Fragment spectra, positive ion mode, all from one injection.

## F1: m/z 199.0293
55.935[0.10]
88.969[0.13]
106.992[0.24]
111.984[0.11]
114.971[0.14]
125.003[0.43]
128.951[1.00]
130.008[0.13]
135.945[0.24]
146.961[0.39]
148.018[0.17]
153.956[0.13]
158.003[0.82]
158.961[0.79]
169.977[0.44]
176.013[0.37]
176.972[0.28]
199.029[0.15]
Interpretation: Likely inorganic or metal-containing ion. A better scan would help confirm this. Confidence 0.77. Observed at 26.3 min.

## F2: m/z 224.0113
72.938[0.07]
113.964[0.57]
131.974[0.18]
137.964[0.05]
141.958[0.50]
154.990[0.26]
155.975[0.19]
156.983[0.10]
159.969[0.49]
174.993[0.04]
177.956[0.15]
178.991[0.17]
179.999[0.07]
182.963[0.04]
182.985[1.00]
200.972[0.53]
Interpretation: Likely inorganic or metal-containing ion. Confidence 0.80. Observed at 26.3 min.

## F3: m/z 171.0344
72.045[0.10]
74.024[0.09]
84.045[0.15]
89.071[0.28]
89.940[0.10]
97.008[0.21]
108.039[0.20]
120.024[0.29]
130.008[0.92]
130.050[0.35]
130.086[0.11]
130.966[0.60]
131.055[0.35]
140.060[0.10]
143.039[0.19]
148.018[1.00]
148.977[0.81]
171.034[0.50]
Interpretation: Losses from the precursor: CO to 143.039. Fragments with one fitting formula: 84.045 C4H6NO+. Observed at 26.2 min.

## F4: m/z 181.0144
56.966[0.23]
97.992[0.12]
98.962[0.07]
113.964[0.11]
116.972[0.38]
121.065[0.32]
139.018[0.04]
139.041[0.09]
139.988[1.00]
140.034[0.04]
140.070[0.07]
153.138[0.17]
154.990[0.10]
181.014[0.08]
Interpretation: Not annotated. Observed at 26.2 min.

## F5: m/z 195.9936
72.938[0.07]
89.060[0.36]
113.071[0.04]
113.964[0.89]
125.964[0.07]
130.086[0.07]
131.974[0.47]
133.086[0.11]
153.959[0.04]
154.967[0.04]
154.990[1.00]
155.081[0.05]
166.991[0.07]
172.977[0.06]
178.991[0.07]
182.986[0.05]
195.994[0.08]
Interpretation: Likely inorganic or metal-containing ion. A better scan would help confirm this. Confidence 0.78. Observed at 26.2 min.

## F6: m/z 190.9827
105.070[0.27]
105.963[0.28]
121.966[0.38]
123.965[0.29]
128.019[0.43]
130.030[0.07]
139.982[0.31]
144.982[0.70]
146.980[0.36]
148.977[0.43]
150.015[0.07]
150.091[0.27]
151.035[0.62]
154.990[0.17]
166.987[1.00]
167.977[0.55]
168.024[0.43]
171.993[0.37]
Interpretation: Likely iron adduct ion: FeC5H11O2S+. Confidence 0.95. Observed at 26.2 min.

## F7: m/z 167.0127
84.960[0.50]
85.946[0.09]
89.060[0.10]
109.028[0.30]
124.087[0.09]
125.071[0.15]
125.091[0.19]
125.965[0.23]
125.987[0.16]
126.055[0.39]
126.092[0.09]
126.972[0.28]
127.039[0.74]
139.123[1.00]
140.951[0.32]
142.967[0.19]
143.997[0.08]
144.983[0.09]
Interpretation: Unknown. Observed at 26.3 min.

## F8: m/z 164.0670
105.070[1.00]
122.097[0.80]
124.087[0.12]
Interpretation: Fragments with one fitting formula: 105.070 C8H9+. Observed at 26.2 min.

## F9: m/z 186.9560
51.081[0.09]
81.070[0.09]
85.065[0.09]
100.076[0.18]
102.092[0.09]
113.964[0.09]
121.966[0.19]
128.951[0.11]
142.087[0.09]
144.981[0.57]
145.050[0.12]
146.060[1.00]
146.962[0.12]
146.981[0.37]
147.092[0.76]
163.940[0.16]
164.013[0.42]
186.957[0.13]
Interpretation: Unassigned. Observed at 26.2 min.

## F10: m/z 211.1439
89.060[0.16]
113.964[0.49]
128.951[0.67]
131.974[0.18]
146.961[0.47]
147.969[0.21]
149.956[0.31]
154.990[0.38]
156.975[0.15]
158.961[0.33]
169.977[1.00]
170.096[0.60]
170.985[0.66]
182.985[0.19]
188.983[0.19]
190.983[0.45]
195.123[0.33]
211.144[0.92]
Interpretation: Best ion formula, uncertain: C11H19N2O2+. The call may need more than this one scan. Much of the strong signal is not assigned to this ion. Observed at 26.2 min.

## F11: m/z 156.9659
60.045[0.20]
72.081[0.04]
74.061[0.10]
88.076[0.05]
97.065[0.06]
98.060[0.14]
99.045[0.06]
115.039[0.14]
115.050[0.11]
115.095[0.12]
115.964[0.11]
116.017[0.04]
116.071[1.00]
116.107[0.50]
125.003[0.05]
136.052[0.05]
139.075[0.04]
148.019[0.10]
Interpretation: No confident match or formula. Observed at 26.2 min.

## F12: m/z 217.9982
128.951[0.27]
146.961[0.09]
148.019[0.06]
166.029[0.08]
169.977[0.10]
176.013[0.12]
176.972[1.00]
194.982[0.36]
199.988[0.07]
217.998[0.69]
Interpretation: Likely inorganic or metal-containing ion. Confidence 0.80. Observed at 26.2 min.

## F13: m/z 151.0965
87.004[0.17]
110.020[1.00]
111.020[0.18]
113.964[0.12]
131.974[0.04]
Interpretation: Best ion formula, uncertain: C6H15O4+. Much of the strong signal is not assigned to this ion. Observed at 26.3 min.

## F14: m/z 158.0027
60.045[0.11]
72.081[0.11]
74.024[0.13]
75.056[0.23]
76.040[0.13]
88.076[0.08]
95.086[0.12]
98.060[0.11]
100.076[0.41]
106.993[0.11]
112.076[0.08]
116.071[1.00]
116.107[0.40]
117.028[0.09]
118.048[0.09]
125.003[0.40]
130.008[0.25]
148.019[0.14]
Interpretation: Losses from the precursor: CO to 130.008. Observed at 26.2 min.

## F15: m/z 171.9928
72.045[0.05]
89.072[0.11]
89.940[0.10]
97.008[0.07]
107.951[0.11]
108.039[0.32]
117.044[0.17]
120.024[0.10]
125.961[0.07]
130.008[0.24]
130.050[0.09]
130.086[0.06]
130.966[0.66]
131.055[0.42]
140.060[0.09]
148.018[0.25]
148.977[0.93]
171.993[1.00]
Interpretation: Unassigned. Observed at 26.2 min.

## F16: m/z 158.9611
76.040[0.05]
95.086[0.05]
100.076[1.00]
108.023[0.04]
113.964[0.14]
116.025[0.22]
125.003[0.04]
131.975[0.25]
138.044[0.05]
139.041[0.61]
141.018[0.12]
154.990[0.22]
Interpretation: Unknown. Observed at 26.2 min.

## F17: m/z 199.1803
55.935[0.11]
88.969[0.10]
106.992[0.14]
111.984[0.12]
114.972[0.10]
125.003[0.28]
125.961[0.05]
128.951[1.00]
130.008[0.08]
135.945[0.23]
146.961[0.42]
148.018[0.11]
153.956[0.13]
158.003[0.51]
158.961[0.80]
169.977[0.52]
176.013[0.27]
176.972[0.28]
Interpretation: Best ion formula, uncertain: C11H23N2O+. The call may need more than this one scan. Much of the strong signal is not assigned to this ion. Observed at 26.3 min.

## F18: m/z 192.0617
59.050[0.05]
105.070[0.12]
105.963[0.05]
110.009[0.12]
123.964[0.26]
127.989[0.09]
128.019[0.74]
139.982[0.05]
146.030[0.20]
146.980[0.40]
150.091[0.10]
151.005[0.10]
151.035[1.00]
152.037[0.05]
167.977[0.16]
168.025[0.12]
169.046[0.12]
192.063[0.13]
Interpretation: Unknown. Observed at 26.2 min.

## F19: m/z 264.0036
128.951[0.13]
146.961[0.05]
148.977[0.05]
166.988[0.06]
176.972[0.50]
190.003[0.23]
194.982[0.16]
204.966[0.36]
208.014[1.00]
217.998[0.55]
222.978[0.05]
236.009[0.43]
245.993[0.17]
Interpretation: Likely inorganic or metal-containing ion. Confidence 0.80. Observed at 26.3 min.

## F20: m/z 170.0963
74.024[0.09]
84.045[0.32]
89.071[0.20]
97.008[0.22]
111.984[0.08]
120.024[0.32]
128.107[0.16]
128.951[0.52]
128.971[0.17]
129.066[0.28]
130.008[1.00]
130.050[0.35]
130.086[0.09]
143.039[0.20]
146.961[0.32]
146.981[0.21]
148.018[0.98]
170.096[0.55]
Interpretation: Best ion formula, uncertain: C12H12N+. The call may need more than this one scan. Much of the strong signal is not assigned to this ion. Observed at 26.2 min.

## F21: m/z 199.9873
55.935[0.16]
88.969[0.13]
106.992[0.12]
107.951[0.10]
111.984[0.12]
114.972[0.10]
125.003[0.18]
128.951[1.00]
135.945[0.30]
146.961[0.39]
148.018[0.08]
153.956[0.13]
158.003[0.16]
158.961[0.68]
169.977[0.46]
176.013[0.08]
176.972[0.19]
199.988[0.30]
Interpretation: Likely inorganic or metal-containing ion. Confidence 0.80. Observed at 26.3 min.

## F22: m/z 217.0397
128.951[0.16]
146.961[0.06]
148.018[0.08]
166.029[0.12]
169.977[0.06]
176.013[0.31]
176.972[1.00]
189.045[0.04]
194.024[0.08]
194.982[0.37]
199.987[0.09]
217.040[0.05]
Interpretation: Likely inorganic or metal-containing ion. Confidence 0.80. Observed at 26.3 min.

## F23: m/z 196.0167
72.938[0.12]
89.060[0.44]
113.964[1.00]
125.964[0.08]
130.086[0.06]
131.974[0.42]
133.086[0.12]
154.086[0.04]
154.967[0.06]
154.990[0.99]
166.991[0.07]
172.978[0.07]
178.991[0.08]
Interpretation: Likely inorganic or metal-containing ion. Confidence 0.80. Observed at 26.3 min.

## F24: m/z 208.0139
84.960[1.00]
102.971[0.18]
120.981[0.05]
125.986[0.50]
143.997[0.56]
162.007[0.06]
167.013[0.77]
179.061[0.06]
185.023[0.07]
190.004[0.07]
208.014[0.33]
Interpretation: Likely calcium adduct ion: CaC5H9N2O3Na+. Confidence 0.60. Observed at 26.3 min.

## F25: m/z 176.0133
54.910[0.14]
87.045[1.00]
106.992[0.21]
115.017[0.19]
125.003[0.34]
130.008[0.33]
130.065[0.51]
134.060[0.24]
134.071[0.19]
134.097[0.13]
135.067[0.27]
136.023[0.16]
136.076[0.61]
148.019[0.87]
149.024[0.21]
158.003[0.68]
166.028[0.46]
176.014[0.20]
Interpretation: Losses from the precursor: H2O to 158.003, CO to 148.019, CH2O2 to 130.008. Fragments with one fitting formula: 87.045 C4H7O2+. Observed at 26.2 min.

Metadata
Listed for the study as a whole: Maribacter ulvicola strain DSM 15366, Algoriphagus sp. PR1, Zobellia uliginosa, Labrenzia sp. 011
Sample metadata: extract: SPE with methanol steps (20, 50, 100%); medium: marine broth
Project: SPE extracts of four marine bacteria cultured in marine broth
Keywords: Marine bacteria
